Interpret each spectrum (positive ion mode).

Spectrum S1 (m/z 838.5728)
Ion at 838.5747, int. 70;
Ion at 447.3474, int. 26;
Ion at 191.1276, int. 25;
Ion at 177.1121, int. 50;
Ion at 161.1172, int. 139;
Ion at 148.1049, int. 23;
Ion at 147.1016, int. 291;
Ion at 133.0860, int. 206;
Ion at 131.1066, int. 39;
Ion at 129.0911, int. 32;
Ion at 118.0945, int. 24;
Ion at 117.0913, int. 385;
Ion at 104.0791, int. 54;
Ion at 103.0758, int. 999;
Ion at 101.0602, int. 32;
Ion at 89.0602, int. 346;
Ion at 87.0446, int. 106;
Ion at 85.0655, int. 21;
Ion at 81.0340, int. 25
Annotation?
Small ions: 117.0913 C6H13O2+, 103.0758 C5H11O2+, 89.0602 C4H9O2+. Formula: undetermined. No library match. Retention time: 244 s.

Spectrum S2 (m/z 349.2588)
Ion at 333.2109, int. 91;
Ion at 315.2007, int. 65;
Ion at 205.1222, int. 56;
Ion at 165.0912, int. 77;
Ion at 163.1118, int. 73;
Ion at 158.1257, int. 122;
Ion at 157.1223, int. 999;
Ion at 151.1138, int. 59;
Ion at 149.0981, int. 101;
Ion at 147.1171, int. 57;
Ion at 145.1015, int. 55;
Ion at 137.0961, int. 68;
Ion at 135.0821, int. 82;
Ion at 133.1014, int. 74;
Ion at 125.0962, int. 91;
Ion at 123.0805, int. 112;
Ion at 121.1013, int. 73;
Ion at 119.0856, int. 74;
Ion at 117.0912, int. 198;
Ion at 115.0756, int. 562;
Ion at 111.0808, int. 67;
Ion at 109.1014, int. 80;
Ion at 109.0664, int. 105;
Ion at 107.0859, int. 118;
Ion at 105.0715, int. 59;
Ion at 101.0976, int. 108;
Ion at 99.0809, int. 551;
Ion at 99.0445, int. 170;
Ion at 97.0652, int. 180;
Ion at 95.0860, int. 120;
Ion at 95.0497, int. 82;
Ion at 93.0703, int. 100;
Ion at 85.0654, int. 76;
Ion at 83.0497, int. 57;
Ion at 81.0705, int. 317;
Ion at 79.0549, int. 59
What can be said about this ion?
Ion formula probably C18H37O6+. Another ion of the same compound would help confirm this. (p = 0.88). Retention time: 252 s.

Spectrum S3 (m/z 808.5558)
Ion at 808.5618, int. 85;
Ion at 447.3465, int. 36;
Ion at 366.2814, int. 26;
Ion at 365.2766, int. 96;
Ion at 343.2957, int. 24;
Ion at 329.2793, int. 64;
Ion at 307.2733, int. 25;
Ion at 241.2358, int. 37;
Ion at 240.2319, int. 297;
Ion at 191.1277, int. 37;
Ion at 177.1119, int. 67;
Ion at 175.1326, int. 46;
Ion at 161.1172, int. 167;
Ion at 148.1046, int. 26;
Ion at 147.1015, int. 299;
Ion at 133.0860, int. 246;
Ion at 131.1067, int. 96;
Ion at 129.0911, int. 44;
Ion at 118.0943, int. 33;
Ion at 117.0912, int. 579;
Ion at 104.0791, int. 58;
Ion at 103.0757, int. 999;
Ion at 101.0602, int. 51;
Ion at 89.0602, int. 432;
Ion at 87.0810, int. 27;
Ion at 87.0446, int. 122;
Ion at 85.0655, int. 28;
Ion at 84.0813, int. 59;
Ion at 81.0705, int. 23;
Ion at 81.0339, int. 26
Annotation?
Small ions: 117.0912 C6H13O2+, 103.0757 C5H11O2+, 89.0602 C4H9O2+. Formula: undetermined. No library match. Retention time: 260 s.

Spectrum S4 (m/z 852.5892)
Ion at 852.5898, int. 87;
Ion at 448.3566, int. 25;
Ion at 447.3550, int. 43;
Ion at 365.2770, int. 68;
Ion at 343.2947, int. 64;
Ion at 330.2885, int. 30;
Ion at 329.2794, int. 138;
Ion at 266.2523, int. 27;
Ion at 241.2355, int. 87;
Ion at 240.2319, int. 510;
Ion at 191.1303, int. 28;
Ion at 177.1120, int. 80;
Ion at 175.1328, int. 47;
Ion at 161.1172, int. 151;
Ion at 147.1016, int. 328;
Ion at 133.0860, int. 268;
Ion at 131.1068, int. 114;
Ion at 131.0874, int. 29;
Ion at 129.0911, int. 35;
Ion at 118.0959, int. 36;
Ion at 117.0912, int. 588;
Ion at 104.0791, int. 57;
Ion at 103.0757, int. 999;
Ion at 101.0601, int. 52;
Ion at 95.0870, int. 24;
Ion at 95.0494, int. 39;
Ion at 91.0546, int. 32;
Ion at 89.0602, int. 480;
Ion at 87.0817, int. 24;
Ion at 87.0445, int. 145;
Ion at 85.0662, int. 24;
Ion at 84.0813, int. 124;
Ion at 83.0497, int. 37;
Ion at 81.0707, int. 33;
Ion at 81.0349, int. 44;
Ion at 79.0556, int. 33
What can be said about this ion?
Small ions: 117.0912 C6H13O2+, 103.0757 C5H11O2+, 89.0602 C4H9O2+. Formula: undetermined. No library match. Retention time: 261 s.

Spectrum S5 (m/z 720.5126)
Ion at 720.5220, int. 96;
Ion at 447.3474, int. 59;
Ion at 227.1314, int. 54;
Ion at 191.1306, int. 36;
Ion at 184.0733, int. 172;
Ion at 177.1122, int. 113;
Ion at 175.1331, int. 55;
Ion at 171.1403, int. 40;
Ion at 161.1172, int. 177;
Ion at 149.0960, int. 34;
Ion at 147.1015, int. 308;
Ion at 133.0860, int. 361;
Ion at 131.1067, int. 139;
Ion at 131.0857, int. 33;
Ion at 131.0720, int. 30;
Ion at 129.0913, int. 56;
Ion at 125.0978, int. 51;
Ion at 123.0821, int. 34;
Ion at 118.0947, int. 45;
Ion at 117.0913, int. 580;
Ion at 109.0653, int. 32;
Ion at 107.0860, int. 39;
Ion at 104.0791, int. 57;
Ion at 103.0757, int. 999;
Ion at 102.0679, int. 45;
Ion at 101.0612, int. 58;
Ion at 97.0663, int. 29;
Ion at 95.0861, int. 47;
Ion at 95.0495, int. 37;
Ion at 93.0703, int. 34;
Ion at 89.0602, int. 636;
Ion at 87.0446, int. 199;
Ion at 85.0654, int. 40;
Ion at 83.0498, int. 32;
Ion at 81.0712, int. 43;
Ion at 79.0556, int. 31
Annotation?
Small ions: 117.0913 C6H13O2+, 103.0757 C5H11O2+, 89.0602 C4H9O2+. Formula: undetermined. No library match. Retention time: 263 s.

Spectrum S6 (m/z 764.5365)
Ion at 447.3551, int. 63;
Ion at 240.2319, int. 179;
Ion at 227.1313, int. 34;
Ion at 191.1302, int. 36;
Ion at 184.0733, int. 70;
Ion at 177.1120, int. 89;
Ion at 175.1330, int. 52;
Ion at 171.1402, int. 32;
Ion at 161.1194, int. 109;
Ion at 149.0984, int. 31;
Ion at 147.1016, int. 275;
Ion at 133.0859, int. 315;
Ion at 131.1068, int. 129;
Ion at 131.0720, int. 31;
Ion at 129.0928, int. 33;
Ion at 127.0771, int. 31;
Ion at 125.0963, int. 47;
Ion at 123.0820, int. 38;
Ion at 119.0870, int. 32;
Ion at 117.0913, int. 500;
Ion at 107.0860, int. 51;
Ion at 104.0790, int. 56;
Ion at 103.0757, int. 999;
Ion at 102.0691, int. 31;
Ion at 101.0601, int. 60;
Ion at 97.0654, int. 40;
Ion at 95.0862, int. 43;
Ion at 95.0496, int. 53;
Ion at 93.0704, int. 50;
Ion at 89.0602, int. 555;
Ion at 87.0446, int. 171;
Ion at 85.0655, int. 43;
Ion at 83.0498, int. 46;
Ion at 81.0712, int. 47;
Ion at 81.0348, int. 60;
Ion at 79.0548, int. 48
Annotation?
Small ions: 117.0913 C6H13O2+, 103.0757 C5H11O2+, 89.0602 C4H9O2+. Formula: undetermined. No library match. Retention time: 263 s.

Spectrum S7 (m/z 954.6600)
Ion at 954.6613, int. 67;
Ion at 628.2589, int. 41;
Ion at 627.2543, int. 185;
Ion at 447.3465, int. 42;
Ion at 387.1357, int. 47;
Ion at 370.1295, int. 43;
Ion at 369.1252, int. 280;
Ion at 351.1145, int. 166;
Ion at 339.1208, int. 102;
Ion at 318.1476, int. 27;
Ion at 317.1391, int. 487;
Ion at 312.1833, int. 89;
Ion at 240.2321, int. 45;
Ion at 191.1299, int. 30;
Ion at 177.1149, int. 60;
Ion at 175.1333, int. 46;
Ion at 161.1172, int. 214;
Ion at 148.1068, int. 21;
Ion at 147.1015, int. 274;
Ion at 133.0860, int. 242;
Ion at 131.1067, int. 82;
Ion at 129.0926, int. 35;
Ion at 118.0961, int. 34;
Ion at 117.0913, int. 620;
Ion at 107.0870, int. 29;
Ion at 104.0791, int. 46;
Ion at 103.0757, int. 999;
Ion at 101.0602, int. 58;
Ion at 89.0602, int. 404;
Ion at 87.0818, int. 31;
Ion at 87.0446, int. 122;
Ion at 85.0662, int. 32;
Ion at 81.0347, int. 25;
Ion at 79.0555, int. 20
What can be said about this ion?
Small ions: 117.0913 C6H13O2+, 103.0757 C5H11O2+, 89.0602 C4H9O2+. Formula: undetermined. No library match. Retention time: 272 s.

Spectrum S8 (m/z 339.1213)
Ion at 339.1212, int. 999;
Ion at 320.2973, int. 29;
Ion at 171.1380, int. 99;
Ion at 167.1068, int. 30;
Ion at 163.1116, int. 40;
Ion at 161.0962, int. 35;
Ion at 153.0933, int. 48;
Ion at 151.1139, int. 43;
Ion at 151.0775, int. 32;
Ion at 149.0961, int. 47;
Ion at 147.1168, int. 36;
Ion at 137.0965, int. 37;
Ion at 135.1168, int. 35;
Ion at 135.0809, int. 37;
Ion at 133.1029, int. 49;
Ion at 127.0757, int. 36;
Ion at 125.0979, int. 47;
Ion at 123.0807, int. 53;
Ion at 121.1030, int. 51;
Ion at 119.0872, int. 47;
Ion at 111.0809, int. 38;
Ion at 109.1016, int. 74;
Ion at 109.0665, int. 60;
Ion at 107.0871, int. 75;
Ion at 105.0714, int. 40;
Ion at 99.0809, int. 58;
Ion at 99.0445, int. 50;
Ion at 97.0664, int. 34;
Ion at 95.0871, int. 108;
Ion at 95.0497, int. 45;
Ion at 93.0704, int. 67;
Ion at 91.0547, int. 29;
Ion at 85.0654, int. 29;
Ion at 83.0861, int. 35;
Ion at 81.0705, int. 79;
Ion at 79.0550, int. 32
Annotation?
Small ions: 171.1380 C10H19O2+, 109.1016 C8H13+, 81.0705 C6H9+. Formula: undetermined. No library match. Retention time: 273 s.

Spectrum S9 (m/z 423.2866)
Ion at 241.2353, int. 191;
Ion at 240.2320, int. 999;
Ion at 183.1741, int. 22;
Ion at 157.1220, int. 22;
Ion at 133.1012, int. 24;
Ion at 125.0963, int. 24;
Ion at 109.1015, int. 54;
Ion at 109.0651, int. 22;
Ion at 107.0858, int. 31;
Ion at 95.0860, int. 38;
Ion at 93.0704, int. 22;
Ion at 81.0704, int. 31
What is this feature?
Small ions: 109.1015 C8H13+. Formula candidates: C23H39N2O5+ (score 0.10, explains 89%). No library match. Retention time: 285 s.

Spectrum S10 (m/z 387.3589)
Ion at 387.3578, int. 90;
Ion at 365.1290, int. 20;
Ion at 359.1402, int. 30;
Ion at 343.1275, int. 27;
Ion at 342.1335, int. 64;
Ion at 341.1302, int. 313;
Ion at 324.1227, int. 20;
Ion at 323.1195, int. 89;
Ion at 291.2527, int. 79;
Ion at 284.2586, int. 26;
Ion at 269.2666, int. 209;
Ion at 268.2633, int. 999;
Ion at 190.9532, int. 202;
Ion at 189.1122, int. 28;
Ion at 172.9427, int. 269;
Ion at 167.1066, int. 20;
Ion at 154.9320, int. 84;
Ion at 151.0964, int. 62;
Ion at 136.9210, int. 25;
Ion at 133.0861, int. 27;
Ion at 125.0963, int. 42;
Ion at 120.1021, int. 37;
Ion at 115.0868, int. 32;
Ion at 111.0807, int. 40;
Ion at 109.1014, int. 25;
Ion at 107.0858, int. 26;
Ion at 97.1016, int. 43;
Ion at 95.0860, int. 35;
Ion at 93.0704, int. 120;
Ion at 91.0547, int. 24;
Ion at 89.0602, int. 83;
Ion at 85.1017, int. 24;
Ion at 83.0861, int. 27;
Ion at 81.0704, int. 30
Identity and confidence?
Ion formula probably C22H47N2O3+. This scan alone may not settle the call. (p = 0.79). Retention time: 291 s.
Ranked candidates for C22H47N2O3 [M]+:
CCCCCCCCCCCCCC(=O)NCCC[N+](C)(C)CC(O)CO (0.29)
none of these (0.71)

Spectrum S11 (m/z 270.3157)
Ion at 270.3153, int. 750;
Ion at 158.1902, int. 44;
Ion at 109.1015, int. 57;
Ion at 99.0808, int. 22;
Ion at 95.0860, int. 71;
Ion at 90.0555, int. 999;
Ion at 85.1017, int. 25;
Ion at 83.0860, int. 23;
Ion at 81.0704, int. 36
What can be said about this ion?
Ion formula C18H40N+; adduct and structure open. Much of the strong signal is not assigned to this ion. Retention time: 311 s.

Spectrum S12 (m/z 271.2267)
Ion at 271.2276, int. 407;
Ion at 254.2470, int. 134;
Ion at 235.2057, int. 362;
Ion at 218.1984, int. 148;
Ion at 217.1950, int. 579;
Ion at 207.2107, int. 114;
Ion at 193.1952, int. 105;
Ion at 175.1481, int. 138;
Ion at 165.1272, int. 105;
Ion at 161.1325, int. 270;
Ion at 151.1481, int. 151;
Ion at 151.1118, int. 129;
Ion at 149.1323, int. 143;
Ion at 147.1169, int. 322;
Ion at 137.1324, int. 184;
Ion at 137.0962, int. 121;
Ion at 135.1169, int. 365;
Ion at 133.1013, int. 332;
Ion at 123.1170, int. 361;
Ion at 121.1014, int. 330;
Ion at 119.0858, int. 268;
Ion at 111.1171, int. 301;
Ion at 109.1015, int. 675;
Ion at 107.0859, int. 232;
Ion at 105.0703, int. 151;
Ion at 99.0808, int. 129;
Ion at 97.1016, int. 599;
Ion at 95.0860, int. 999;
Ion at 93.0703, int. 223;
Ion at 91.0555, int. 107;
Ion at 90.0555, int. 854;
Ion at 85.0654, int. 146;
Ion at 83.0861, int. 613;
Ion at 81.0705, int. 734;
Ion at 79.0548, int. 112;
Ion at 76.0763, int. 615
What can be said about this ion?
Neutral losses: 2 H2O to 235.2057, 3 H2O to 217.1950, CH2O2 + H2O to 207.2107. Peaks explained: 217.1950 C16H25+, 109.1015 C8H13+, 97.1016 C7H13+, 95.0860 C7H11+, 83.0861 C6H11+, 81.0705 C6H9+. Likely formula C16H30O3 ([M+H]+, ion C16H31O3+). (p = 0.86). Retention time: 315 s.

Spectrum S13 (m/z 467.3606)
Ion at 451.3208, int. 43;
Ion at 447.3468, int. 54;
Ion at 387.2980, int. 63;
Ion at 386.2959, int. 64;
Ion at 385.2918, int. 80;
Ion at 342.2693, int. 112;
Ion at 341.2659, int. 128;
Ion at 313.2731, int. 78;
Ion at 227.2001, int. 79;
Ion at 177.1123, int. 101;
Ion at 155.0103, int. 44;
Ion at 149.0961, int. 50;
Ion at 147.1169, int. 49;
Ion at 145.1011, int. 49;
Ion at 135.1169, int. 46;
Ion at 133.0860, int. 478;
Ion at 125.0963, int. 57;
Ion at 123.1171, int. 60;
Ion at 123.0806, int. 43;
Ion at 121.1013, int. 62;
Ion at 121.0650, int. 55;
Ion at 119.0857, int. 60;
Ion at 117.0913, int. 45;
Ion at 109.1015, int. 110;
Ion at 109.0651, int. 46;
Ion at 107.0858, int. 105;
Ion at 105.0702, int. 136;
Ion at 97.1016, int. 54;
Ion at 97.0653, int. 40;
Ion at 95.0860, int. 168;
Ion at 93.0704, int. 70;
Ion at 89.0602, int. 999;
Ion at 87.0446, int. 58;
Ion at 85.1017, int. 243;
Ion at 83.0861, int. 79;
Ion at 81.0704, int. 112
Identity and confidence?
Small ions: 95.0860 C7H11+, 89.0602 C4H9O2+, 85.1017 C6H13+. Formula candidates: C23H52N2O5P+ (score 0.38, explains 91%). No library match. Retention time: 315 s.

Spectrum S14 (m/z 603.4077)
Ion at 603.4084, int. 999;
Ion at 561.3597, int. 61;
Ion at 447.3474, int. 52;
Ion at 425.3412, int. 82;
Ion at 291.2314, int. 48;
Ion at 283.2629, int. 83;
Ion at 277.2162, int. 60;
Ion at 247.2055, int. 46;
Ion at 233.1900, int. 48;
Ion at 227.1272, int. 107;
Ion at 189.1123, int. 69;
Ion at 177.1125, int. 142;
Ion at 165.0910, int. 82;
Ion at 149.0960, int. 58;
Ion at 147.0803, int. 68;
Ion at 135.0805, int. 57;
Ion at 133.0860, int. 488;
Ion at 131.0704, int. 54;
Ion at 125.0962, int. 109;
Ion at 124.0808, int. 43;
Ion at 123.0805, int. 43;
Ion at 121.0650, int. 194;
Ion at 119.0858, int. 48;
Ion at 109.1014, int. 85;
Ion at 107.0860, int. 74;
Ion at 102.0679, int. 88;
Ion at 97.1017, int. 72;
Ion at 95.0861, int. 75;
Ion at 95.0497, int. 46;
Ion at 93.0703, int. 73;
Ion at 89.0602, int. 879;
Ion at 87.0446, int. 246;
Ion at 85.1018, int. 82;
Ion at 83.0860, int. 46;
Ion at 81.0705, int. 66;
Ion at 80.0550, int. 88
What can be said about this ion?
Likely formula C30H60O10 ([M+Na]+, ion C30H60NaO10+). Another ion of the same compound would help confirm this. (p = 0.72). Retention time: 317 s.

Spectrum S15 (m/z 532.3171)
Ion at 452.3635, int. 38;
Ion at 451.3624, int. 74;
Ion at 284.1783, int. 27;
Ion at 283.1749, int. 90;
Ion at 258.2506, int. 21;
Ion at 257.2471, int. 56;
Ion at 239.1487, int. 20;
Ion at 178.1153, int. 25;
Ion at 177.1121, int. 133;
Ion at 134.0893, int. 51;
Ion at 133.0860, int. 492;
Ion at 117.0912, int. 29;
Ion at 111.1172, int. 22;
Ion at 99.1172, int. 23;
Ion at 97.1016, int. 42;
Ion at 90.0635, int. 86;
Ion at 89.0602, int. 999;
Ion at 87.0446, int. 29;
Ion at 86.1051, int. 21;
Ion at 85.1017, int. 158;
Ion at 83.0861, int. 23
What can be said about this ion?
Small ions: 89.0602 C4H9O2+, 85.1017 C6H13+. Formula: undetermined. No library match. Retention time: 323 s.

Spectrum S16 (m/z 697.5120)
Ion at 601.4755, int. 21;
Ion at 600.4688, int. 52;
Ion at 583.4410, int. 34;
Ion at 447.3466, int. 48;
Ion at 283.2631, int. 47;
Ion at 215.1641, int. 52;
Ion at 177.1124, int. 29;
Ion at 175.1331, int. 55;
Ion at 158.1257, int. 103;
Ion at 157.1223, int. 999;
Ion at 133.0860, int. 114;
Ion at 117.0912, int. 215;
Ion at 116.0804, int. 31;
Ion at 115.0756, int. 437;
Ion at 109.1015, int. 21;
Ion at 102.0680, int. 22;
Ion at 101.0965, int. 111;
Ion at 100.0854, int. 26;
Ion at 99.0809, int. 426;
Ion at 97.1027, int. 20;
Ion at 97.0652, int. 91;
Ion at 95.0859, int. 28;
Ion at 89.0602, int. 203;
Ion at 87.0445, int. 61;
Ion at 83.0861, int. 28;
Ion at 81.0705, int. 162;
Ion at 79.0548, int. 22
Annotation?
Main product ions: 157.1223 C9H17O2+, 115.0756 C6H11O2+. Ion formula probably C36H73O12+. (p = 0.56). Retention time: 327 s.
Ranked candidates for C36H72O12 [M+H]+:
C=CCOCC(C)OCC(C)OCC(C)OCC(C)OCC(C)OCC(C)OCC(C)OCC(C)OCC(C)OCC(C)OCC(C)O (in silico) (0.12)
none of these (0.88)

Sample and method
Source: Homo sapiens
Instrument: Q Exactive
Preparation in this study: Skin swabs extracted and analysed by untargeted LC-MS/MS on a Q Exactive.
Run details: material: skin swab
Data set: MS Person Group 2
Keywords: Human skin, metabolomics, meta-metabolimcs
